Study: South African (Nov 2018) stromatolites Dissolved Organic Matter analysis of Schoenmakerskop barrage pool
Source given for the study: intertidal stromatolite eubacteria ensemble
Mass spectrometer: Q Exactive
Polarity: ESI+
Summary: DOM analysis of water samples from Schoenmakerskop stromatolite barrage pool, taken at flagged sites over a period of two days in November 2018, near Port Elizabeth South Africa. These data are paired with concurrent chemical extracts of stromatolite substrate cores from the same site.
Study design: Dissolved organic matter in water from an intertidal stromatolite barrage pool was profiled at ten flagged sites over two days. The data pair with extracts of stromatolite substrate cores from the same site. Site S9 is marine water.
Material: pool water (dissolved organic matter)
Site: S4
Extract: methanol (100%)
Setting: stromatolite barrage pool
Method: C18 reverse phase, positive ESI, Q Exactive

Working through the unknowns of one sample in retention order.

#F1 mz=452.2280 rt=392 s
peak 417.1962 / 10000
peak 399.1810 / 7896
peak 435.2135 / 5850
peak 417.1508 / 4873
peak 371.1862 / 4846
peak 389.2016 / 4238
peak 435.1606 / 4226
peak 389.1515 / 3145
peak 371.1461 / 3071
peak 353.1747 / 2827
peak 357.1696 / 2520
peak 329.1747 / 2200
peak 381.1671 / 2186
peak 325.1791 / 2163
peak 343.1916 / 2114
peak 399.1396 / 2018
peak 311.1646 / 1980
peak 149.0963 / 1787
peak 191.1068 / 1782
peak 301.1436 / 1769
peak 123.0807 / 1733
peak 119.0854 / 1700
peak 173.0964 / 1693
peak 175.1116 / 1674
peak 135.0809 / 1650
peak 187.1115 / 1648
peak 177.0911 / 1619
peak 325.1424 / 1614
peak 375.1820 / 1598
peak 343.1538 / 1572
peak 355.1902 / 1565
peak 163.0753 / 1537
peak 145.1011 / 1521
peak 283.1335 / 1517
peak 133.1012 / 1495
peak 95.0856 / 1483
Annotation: Likely formula C23H30O8 ([M+NH4]+, ion C23H34NO8+). (p = 0.97).
Assigned peaks: 95.0856 C7H11+ | 119.0854 C9H11+ | 123.0807 C8H11O+ | 133.1012 C10H13+ | 135.0809 C9H11O+ | 145.1011 C11H13+ | 149.0963 C10H13O+ | 163.0753 C10H11O2+ | 173.0964 C12H13O+ | 175.1116 C12H15O+ | 177.0911 C11H13O2+ | 187.1115 C13H15O+ | 191.1068 C12H15O2+ | 301.1436 C18H21O4+ | 311.1646 C20H23O3+ | 325.1424 C20H21O4+ | 325.1791 C21H25O3+ | 329.1747 C20H25O4+ | 343.1538 C20H23O5+ | 343.1916 C21H27O4+ | 353.1747 C22H25O4+ | 355.1902 C22H27O4+ | 357.1696 C21H25O5+ | 371.1862 C22H27O5+ | 399.1810 C23H27O6+

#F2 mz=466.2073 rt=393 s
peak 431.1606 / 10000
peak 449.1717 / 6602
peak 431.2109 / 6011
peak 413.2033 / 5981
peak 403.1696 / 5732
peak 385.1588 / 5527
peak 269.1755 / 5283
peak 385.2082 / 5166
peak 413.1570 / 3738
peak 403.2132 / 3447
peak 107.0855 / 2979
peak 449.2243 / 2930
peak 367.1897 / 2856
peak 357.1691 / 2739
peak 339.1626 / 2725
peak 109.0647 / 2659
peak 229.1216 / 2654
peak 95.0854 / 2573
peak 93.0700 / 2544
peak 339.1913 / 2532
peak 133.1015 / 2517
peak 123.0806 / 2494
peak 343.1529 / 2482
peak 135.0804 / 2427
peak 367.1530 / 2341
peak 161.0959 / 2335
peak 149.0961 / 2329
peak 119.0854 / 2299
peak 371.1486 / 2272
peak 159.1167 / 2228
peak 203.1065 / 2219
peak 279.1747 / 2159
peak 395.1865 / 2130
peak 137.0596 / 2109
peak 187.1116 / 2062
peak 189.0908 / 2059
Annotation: Tentative composition C23H32NO9+. (p = 0.77).
Assigned peaks: 93.0700 C7H9+ | 95.0854 C7H11+ | 107.0855 C8H11+ | 109.0647 C7H9O+ | 119.0854 C9H11+ | 123.0806 C8H11O+ | 133.1015 C10H13+ | 135.0804 C9H11O+ | 137.0596 C8H9O2+ | 149.0961 C10H13O+ | 159.1167 C12H15+ | 161.0959 C11H13O+ | 187.1116 C13H15O+ | 189.0908 C12H13O2+ | 203.1065 C13H15O2+ | 229.1216 C15H17O2+ | 269.1755 C15H25O4+ | 279.1747 C20H23O+ | 343.1529 C20H23O5+ | 357.1691 C21H25O5+ | 367.1530 C22H23O5+ | 371.1486 C21H23O6+ | 413.2033 C20H31NO8+•

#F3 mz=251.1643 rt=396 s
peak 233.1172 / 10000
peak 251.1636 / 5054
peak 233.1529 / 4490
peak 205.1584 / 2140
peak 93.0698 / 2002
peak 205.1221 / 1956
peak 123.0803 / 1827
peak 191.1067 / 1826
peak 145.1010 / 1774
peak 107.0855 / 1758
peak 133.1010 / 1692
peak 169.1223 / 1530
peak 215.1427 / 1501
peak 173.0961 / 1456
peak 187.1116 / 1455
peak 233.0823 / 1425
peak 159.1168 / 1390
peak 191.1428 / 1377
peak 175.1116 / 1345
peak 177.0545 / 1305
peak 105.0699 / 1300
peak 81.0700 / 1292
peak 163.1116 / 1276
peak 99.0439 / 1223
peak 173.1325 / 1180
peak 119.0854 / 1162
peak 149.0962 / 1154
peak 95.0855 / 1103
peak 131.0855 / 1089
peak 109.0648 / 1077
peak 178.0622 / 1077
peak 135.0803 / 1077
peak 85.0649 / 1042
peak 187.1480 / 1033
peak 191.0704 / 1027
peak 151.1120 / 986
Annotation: Likely formula C15H22O3 ([M+H]+, ion C15H23O3+). (p = 0.81).
Assigned peaks: 81.0700 C6H9+ | 85.0649 C5H9O+ | 93.0698 C7H9+ | 95.0855 C7H11+ | 99.0439 C5H7O2+ | 105.0699 C8H9+ | 107.0855 C8H11+ | 109.0648 C7H9O+ | 119.0854 C9H11+ | 123.0803 C8H11O+ | 131.0855 C10H11+ | 133.1010 C10H13+ | 135.0803 C9H11O+ | 145.1010 C11H13+ | 149.0962 C10H13O+ | 151.1120 C10H15O+ | 159.1168 C12H15+ | 163.1116 C11H15O+ | 169.1223 C10H17O2+ | 173.0961 C12H13O+ | 173.1325 C13H17+ | 175.1116 C12H15O+ | 187.1116 C13H15O+ | 187.1480 C14H19+ | 191.1067 C12H15O2+ | 191.1428 C13H19O+ | 205.1221 C13H17O2+ | 205.1584 C14H21O+ | 215.1427 C15H19O+ | 233.1529 C15H21O2+ | 251.1636 C15H23O3+ precursor
